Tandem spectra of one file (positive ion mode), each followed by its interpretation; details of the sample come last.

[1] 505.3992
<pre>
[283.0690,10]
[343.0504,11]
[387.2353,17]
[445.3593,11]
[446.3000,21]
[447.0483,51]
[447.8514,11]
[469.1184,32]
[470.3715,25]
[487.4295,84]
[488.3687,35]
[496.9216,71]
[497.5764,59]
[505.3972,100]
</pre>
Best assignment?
Tentative composition C30H53N2O4+. This scan alone may not settle the call. Much of the strong signal is not assigned to this ion. tR 18.2 min.

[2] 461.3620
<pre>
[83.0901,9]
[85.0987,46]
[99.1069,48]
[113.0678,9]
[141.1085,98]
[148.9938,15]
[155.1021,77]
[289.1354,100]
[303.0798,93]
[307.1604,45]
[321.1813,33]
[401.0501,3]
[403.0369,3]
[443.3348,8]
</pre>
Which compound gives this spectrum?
Composition C29H49O4+; not identified further. This scan alone may not settle the call. Much of the strong signal is not assigned to this ion. tR 18.2 min.

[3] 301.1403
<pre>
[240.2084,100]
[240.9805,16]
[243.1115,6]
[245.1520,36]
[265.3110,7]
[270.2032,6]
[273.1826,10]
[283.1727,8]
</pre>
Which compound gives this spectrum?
Composition C16H22NaO4+; not identified further. Another ion of the same compound would help confirm this. tR 18.3 min.

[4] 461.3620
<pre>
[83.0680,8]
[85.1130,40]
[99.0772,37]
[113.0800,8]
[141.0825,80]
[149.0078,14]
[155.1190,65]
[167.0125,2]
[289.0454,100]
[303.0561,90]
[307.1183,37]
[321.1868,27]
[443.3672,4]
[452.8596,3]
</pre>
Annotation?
Composition C29H49O4+; not identified further. This scan alone may not settle the call. Much of the strong signal is not assigned to this ion. tR 18.4 min.

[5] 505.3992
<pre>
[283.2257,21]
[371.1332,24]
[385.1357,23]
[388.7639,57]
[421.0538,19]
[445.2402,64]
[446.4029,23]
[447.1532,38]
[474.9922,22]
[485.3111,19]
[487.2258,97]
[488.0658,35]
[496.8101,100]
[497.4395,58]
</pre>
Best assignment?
Tentative composition C30H53N2O4+. This scan alone may not settle the call. Much of the strong signal is not assigned to this ion. tR 18.6 min.

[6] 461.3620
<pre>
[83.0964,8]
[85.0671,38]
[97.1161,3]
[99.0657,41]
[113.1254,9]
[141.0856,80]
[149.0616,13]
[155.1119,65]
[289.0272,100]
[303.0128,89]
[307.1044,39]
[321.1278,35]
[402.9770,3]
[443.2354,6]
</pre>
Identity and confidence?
Tentative composition C29H49O4+. This scan alone may not settle the call. Much of the strong signal is not assigned to this ion. tR 18.6 min.

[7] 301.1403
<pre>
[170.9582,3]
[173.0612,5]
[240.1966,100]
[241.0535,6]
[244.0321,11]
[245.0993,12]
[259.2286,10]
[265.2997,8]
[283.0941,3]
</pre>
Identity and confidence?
Composition C16H22NaO4+; not identified further. Another ion of the same compound would help confirm this. tR 18.7 min.

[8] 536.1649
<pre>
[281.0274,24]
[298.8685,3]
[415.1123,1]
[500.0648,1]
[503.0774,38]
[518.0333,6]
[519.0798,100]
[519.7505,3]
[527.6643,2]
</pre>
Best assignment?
Reads as siloxane background ion. This scan alone may not settle the call. (p = 0.93). tR 18.8 min.

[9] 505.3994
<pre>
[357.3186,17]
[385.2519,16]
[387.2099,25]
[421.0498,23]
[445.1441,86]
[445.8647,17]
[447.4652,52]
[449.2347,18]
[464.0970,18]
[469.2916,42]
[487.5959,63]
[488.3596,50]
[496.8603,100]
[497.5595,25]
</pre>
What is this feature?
Tentative composition C30H53N2O4+. This scan alone may not settle the call. Much of the strong signal is not assigned to this ion. tR 18.9 min.

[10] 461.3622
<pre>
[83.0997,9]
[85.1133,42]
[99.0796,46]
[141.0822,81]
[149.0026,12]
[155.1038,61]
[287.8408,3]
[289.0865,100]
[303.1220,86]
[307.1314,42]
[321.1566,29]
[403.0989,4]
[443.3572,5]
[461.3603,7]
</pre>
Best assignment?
Tentative composition C29H49O4+. This scan alone may not settle the call. Much of the strong signal is not assigned to this ion. tR 19.0 min.

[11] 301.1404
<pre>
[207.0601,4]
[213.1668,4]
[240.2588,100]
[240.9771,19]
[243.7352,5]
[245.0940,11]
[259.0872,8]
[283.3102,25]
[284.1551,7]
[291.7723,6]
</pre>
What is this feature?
Composition C16H22NaO4+; not identified further. Another ion of the same compound would help confirm this. tR 19.0 min.

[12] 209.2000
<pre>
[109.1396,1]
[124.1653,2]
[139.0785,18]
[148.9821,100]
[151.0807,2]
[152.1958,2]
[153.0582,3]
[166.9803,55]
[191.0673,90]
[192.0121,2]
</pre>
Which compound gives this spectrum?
Tentative composition C13H25N2+. This scan alone may not settle the call. Much of the strong signal is not assigned to this ion. tR 19.3 min.

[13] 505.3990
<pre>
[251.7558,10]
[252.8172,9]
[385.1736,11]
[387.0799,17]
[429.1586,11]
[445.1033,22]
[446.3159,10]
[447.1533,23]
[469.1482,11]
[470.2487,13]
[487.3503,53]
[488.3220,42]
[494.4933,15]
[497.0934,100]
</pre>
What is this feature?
Tentative composition C30H53N2O4+. This scan alone may not settle the call. Much of the strong signal is not assigned to this ion. tR 19.3 min.

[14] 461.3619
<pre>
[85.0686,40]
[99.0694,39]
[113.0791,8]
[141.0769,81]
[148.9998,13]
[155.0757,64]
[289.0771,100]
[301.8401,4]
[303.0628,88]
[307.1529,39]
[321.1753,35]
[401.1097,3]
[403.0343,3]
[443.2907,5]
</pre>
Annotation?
Composition C29H49O4+; not identified further. This scan alone may not settle the call. Much of the strong signal is not assigned to this ion. tR 19.3 min.

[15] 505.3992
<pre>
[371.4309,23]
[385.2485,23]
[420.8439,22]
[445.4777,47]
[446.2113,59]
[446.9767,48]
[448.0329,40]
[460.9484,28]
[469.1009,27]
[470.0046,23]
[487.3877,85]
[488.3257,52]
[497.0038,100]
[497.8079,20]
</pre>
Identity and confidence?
Tentative composition C30H53N2O4+. This scan alone may not settle the call. Much of the strong signal is not assigned to this ion. tR 19.5 min.

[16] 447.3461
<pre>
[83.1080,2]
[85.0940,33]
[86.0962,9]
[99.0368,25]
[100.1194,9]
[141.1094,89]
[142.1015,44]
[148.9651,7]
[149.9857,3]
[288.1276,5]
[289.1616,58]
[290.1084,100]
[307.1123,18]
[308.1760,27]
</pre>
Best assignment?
Tentative composition C28H47O4+. This scan alone may not settle the call. Much of the strong signal is not assigned to this ion. tR 19.5 min.

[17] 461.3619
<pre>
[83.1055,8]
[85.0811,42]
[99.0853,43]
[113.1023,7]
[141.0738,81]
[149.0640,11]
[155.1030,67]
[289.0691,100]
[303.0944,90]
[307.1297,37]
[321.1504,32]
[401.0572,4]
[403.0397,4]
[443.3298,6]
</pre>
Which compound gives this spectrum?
Composition C29H49O4+; not identified further. This scan alone may not settle the call. Much of the strong signal is not assigned to this ion. tR 19.5 min.

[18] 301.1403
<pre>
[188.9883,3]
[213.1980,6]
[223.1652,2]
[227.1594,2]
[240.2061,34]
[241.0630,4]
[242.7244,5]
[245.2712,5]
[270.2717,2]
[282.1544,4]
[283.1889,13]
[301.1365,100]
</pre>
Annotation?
Composition C16H22NaO4+; not identified further. Another ion of the same compound would help confirm this. tR 19.6 min.

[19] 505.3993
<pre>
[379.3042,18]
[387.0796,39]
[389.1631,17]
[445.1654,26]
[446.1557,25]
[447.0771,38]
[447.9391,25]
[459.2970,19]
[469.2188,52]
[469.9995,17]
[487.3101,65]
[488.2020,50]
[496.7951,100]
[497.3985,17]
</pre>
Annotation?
Tentative composition C30H53N2O4+. This scan alone may not settle the call. Much of the strong signal is not assigned to this ion. tR 19.7 min.

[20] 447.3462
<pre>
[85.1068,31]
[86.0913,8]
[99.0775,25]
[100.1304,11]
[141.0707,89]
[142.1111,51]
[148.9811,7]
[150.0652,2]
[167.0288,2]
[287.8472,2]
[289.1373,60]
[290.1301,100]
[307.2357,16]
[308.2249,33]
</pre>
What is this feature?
Tentative composition C28H47O4+. This scan alone may not settle the call. Much of the strong signal is not assigned to this ion. tR 19.7 min.

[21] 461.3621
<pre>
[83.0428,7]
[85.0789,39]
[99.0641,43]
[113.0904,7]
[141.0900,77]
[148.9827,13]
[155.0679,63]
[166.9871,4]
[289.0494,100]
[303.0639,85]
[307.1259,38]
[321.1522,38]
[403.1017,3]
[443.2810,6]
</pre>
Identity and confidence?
Composition C29H49O4+; not identified further. This scan alone may not settle the call. Much of the strong signal is not assigned to this ion. tR 19.7 min.

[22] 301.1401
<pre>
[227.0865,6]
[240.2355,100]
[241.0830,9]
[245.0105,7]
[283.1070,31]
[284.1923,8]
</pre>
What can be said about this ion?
Tentative composition C16H22NaO4+. Another ion of the same compound would help confirm this. tR 19.8 min.

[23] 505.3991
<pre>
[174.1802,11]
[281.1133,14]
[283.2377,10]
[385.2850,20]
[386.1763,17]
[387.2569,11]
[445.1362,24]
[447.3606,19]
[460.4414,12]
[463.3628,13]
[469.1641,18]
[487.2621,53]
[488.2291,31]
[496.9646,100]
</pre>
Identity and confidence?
Tentative composition C30H53N2O4+. This scan alone may not settle the call. Much of the strong signal is not assigned to this ion. tR 19.8 min.

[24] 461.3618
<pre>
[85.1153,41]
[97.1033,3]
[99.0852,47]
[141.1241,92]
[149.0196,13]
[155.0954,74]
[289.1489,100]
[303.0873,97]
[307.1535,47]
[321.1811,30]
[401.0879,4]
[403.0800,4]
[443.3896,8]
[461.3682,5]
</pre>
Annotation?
Composition C29H49O4+; not identified further. This scan alone may not settle the call. Much of the strong signal is not assigned to this ion. tR 20.0 min.

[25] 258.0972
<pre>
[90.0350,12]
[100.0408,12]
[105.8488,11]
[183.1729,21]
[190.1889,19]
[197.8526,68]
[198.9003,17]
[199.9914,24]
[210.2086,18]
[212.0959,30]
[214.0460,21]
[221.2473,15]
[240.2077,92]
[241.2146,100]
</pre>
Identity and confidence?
By mass alone: 100.0408 C4H6NO2+, 90.0350 C6H4N+. tR 20.1 min.

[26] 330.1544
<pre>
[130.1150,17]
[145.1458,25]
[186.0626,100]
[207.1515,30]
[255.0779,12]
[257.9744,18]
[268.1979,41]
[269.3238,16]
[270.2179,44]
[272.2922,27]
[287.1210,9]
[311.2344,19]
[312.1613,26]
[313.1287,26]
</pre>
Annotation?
Losses from the precursor: NH3 to 313.1287. By mass alone: 145.1458 C6H17N4+. tR 20.3 min.

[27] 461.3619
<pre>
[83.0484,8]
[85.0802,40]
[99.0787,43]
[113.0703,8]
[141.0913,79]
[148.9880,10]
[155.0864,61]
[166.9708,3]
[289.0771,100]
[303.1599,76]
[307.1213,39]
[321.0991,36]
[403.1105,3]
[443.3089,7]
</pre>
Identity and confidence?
Composition C29H49O4+; not identified further. This scan alone may not settle the call. Much of the strong signal is not assigned to this ion. tR 20.4 min.

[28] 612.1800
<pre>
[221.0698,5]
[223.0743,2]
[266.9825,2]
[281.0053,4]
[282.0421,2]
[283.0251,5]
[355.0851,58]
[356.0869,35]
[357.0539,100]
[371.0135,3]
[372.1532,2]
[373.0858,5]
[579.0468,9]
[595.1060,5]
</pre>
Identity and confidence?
Reads as siloxane background ion. This scan alone may not settle the call. (p = 0.93). tR 20.5 min.

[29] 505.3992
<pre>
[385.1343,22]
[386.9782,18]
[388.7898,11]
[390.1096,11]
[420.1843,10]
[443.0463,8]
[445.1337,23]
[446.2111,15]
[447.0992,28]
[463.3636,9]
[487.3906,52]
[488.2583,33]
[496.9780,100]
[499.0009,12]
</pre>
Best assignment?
Tentative composition C30H53N2O4+. This scan alone may not settle the call. Much of the strong signal is not assigned to this ion. tR 20.7 min.

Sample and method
Instrument: LTQ Velos ETD
Run type: blank
Method: LC-MS/MS lipidomics, positive mode
Dataset: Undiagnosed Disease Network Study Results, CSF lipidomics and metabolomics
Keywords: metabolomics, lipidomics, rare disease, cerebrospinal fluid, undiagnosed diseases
